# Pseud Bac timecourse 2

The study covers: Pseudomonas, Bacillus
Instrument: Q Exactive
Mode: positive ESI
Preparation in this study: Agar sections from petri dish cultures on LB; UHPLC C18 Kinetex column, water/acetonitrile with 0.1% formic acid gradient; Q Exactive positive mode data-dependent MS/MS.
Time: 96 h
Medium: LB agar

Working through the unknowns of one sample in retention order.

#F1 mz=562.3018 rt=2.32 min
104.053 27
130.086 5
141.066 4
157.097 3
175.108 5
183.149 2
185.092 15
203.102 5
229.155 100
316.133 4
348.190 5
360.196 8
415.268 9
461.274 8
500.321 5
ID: Tentative composition C26H45KN5O6+. Another ion of the same compound would help confirm this.
Assigned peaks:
- 415.268 = C18H40KN4O4+ (C8H5NO2 lost)
- 360.196 = C24H26NO2+
- 348.190 = C13H31KN3O5+
- 229.155 = C11H21N2O3+
- 203.102 = C8H15N2O4+
- 185.092 = C8H13N2O3+
- 175.108 = C7H15N2O3+
- 141.066 = C6H9N2O2+
- 130.086 = C6H12NO2+

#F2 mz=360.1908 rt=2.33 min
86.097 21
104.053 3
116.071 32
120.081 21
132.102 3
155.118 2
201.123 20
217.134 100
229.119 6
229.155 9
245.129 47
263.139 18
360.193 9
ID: [M+H]+ of C19H25N3O4; probably Pro-Phe-Pro, O=C(NC(Cc1ccccc1)C(=O)N1CCCC1C(=O)O)C1CCCN1 or a near isomer. Class: Polypeptides.
Chance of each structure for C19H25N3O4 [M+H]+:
- Pro-Phe-Pro, O=C(NC(Cc1ccccc1)C(=O)N1CCCC1C(=O)O)C1CCCN1: 0.75
- Phe-Pro-Pro, NC(Cc1ccccc1)C(=O)N1CCCC1C(=O)N1CCCC1C(=O)O: 0.08
- not listed: 0.17
Assigned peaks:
- 360.193 = C19H26N3O4+ (precursor)
- 263.139 = C14H19N2O3+ (C5H7NO lost)
- 245.129 = C14H17N2O2+ (C5H9NO2 lost)
- 229.155 = C11H21N2O3+ (C8H5NO lost)
- 229.119 = C10H17N2O4+ (C9H9N lost)
- 217.134 = C13H17N2O+ (C6H9NO3 lost)
- 201.123 = C9H17N2O3+ (C10H9NO lost)
- 120.081 = C8H10N+
- 116.071 = C5H10NO2+
- 86.097 = C5H12N+

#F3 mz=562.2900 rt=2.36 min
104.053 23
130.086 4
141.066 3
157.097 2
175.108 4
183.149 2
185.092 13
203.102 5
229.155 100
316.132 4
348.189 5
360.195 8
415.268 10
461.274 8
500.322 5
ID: C24H44N5O8S+; most likely C24H43N5O8S as [M+H]+. No structure assigned.
Assigned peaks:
- 360.195 = C16H30N3O4S+
- 316.132 = C13H22N3O4S+
- 229.155 = C11H21N2O3+
- 203.102 = C8H15N2O4+
- 185.092 = C8H13N2O3+
- 175.108 = C7H15N2O3+
- 130.086 = C6H12NO2+
- 104.053 = C4H10NS+

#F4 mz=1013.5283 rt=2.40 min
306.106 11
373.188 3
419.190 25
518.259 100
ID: Tentative composition C46H74N10NaO14+.

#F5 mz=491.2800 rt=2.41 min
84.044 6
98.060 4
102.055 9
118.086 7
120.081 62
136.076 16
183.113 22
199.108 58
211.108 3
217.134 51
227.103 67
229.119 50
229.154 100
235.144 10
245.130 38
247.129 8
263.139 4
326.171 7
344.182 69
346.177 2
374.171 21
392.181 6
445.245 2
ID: By mass alone: 136.076 C8H10NO+, 120.081 C8H10N+, 118.086 C5H12NO2+, 102.055 C4H8NO2+, 84.044 C4H6NO+.

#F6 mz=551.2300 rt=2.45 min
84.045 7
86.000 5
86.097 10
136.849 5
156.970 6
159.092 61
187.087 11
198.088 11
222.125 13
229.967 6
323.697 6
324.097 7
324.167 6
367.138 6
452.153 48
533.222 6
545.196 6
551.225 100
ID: C24H35N6O7S+; most likely C24H34N6O7S as [M+H]+. No structure assigned. This scan alone may not settle the call.
Chance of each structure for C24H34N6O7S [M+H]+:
- CSCCC(NC(=O)C(Cc1c[nH]c2ccccc12)NC(=O)C(CO)NC(=O)C(N)CCC(N)=O)C(=O)O (in silico): 0.17
- not listed: 0.83
Assigned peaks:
- 551.225 = C24H35N6O7S+ (precursor)
- 452.153 = C23H24N4O4S+•
- 324.167 = C14H22N5O4+
- 198.088 = C8H12N3O3+
- 187.087 = C11H11N2O+
- 159.092 = C10H11N2+
- 156.970 = C4HN2O3S+
- 86.097 = C5H12N+
- 84.045 = C4H6NO+

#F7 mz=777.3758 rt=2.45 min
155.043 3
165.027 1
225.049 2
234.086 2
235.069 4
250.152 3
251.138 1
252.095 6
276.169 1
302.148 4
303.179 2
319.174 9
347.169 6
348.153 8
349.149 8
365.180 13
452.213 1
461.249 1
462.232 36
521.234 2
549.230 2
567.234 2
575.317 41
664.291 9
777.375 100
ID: C33H54N8NaO12+; most likely C33H54N8O12 as [M+Na]+. No structure assigned.
Assigned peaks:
- 777.375 = C33H54N8NaO12+ (precursor)
- 664.291 = C27H43N7NaO11+ (C6H11NO lost)
- 302.148 = C14H21N3NaO3+
- 252.095 = C9H15N3NaO4+

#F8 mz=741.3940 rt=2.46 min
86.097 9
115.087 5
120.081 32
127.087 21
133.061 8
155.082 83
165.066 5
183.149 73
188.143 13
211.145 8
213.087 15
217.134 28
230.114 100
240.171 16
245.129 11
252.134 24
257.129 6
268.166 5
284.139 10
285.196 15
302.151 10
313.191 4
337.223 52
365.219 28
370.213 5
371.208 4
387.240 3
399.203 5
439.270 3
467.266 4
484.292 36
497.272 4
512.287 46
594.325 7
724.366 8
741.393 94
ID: C36H53N8O9+; most likely C36H52N8O9 as [M+H]+. No structure assigned.
Chance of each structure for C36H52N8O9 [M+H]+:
- CCC(C)C(NC(=O)C1CCCN1C(=O)CNC(=O)C1CCCN1C(=O)C(N)Cc1ccccc1)C(=O)N1CCCC1C(=O)NC(CC(N)=O)C(=O)O: 0.47
- not listed: 0.53
Assigned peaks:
- 741.393 = C36H53N8O9+ (precursor)
- 724.366 = C36H50N7O9+ (NH3 lost)
- 594.325 = C27H44N7O8+ (C9H9NO lost)
- 497.272 = C22H37N6O7+
- 371.208 = C20H27N4O3+
- 370.213 = C21H28N3O3+
- 313.191 = C19H25N2O2+
- 302.151 = C16H20N3O3+
- 285.196 = C18H25N2O+
- 284.139 = C16H18N3O2+
- 268.166 = C13H22N3O3+
- 257.129 = C15H17N2O2+
- 252.134 = C12H18N3O3+
- 245.129 = C14H17N2O2+
- 240.171 = C12H22N3O2+
- 230.114 = C9H16N3O4+
- 217.134 = C13H17N2O+
- 213.087 = C9H13N2O4+
- 211.145 = C11H19N2O2+
- 188.143 = C13H18N+
- 183.149 = C10H19N2O+
- 165.066 = C8H9N2O2+
- 155.082 = C7H11N2O2+
- 133.061 = C4H9N2O3+
- 127.087 = C6H11N2O+
- 120.081 = C8H10N+
- 115.087 = C5H11N2O+
- 86.097 = C5H12N+

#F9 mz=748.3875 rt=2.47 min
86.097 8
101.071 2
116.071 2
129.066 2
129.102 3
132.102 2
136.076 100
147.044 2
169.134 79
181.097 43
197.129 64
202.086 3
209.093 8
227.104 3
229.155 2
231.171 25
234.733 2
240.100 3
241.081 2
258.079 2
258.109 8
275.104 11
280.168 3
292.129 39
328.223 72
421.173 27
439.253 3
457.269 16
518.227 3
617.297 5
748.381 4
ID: [M+H]+ of C35H53N7O11; a weak lead is CC(C)CC(NC(=O)C(NC(=O)C1CCCN1C(=O)C(CCC(=O)O)NC(=O)C(CCC(N)=O)NC(=O)C(N)Cc1ccc(O)cc1)C(C)C)C(=O)O or something close to it. Class: Carboxylic acids and derivatives.
Chance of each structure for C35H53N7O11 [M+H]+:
- CC(C)CC(NC(=O)C(NC(=O)C1CCCN1C(=O)C(CCC(=O)O)NC(=O)C(CCC(N)=O)NC(=O)C(N)Cc1ccc(O)cc1)C(C)C)C(=O)O: 0.37
- not listed: 0.63
Assigned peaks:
- 748.381 = C35H54N7O11+ (precursor)
- 457.269 = C26H37N2O5+
- 421.173 = C19H25N4O7+
- 328.223 = C16H30N3O4+
- 292.129 = C14H18N3O4+
- 275.104 = C15H11N6+
- 231.171 = C11H23N2O3+
- 197.129 = C10H17N2O2+
- 181.097 = C9H13N2O2+
- 169.134 = C9H17N2O+
- 136.076 = C8H10NO+
- 86.097 = C5H12N+

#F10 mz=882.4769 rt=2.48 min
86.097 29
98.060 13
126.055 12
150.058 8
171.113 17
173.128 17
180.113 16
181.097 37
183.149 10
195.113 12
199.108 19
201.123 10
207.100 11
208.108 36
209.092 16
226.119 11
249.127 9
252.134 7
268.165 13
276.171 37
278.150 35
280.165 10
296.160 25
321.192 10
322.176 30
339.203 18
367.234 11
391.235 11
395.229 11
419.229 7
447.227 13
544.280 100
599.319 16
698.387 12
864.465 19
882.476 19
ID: Losses from the precursor: H2O to 864.465. By mass alone: 173.128 C8H17N2O2+, 171.113 C8H15N2O2+, 126.055 C6H8NO2+, 98.060 C5H8NO+, 86.097 C5H12N+.

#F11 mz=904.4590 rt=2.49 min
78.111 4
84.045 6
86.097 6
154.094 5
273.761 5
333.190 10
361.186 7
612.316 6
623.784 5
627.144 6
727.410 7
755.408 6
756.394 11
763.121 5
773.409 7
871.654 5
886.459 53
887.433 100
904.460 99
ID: Tentative composition C42H66N9O11S+. This scan alone may not settle the call.
Assigned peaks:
- 904.460 = C42H66N9O11S+ (precursor)
- 887.433 = C42H63N8O11S+ (NH3 lost)
- 86.097 = C5H12N+
- 84.045 = C4H6NO+

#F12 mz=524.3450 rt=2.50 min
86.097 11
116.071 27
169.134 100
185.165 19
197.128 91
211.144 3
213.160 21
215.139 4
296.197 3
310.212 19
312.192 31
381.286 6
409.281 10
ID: [M+H]+ of C26H45N5O6; a weak lead is CC(C)CC(NC(=O)C(N)C(C)C)C(=O)N1CCCC1C(=O)NC(C(=O)N1CCCC1C(=O)O)C(C)C or something close to it. Class: Polypeptides.
Chance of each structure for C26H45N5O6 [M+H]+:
- CC(C)CC(NC(=O)C(N)C(C)C)C(=O)N1CCCC1C(=O)NC(C(=O)N1CCCC1C(=O)O)C(C)C: 0.59
- CCC(C)C(NC(=O)C(N)C(C)C)C(=O)N1CCCC1C(=O)NC(C(=O)N1CCCC1C(=O)O)C(C)C (in silico): 0.03
- not listed: 0.38
Assigned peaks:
- 409.281 = C21H37N4O4+ (C5H9NO2 lost)
- 381.286 = C20H37N4O3+ (C6H9NO3 lost)
- 312.192 = C15H26N3O4+
- 310.212 = C16H28N3O3+
- 213.160 = C11H21N2O2+
- 197.128 = C10H17N2O2+
- 185.165 = C10H21N2O+
- 169.134 = C9H17N2O+
- 116.071 = C5H10NO2+
- 86.097 = C5H12N+

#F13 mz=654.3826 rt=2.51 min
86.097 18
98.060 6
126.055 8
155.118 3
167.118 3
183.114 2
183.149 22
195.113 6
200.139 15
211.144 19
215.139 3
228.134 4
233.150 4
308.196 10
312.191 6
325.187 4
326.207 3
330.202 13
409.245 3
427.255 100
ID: [M+H]+ of C30H51N7O9; a weak lead is CCC(C)C(NC(=O)C(N)CC(N)=O)C(=O)N1CCCC1C(=O)N1CCCC1C(=O)NC(CC(C)C)C(=O)NC(C(=O)O)C(C)O or something close to it. Class: Polypeptides.
Chance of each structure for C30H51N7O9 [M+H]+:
- CCC(C)C(NC(=O)C(N)CC(N)=O)C(=O)N1CCCC1C(=O)N1CCCC1C(=O)NC(CC(C)C)C(=O)NC(C(=O)O)C(C)O: 0.51
- CC(C)CC(NC(=O)C1CCCN1C(=O)C1CCCN1C(=O)C(CC(C)C)NC(=O)C(N)CC(N)=O)C(=O)NC(C(=O)O)C(C)O: 0.06
- CCC(C)C(NC(=O)C1CCCN1C(=O)C1CCCN1C(=O)C(NC(=O)C(N)CC(N)=O)C(C)CC)C(=O)NC(C(=O)O)C(C)O (in silico): 0.03
- not listed: 0.40
Assigned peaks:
- 427.255 = C20H35N4O6+
- 330.202 = C15H28N3O5+
- 312.191 = C15H26N3O4+
- 308.196 = C16H26N3O3+
- 228.134 = C10H18N3O3+
- 211.144 = C11H19N2O2+
- 200.139 = C9H18N3O2+
- 195.113 = C10H15N2O2+
- 183.149 = C10H19N2O+
- 126.055 = C6H8NO2+
- 98.060 = C5H8NO+
- 86.097 = C5H12N+

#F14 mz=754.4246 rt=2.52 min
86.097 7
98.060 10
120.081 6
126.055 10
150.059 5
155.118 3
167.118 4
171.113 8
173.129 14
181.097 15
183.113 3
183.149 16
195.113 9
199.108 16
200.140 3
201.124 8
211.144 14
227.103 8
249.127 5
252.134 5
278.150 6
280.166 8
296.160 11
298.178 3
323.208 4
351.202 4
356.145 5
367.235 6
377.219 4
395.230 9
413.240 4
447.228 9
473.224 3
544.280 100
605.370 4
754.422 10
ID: By mass alone: 173.129 C8H17N2O2+, 171.113 C8H15N2O2+, 126.055 C6H8NO2+, 120.081 C8H10N+, 98.060 C5H8NO+, 86.097 C5H12N+.

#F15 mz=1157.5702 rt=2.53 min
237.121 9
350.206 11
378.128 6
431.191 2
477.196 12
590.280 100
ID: Tentative composition C52H82N10NaO18+. Much of the strong signal is not assigned to this ion.
